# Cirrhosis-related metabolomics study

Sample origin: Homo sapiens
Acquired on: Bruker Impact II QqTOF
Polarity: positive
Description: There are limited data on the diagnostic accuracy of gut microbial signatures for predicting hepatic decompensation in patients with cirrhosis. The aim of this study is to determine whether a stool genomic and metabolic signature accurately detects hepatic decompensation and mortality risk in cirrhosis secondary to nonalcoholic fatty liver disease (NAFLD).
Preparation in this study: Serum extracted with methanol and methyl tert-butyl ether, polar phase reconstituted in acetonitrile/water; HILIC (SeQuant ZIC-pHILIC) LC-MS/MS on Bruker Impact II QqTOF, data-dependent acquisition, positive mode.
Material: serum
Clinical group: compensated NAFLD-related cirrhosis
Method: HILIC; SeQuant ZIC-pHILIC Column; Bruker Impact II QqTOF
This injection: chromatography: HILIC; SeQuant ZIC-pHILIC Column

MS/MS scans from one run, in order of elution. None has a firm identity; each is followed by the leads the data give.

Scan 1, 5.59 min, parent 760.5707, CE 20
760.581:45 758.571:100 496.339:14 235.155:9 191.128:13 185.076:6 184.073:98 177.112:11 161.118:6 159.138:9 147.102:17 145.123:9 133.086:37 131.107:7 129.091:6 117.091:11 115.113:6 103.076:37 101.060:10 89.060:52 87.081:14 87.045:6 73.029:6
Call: A weak lead: PC 34:2, C42H80NO8P, [M+H]+. What was isolated is the M+2 isotope of that ion. Estimated probability 0.66. The spectrum may be mixed.

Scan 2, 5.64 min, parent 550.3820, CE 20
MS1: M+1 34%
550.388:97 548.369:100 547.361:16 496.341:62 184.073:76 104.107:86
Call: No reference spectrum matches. Ranked ion formulas (unconfirmed): C28H57NO7P+ 0.12. Low-mass fragments fit 104.107 C5H14NO+. Often a marker: 104.107 (choline); isomers are possible.

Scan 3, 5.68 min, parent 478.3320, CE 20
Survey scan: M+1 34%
478.328:4[C24H49NO6P+ (precursor)] 464.317:4 361.275:3 341.306:10[C21H41O3+] 339.290:10[C21H39O3+] 337.274:4 287.236:4 240.099:4 184.073:36[C5H15NO4P+] 125.001:5[C2H6O4P+] 104.107:100[C5H14NO+] 98.985:3 86.097:7[C5H12N+]
Call: Best ion formula, uncertain: C24H49NO6P+. Another ion of the same compound would help confirm this. Estimated probability 0.72.
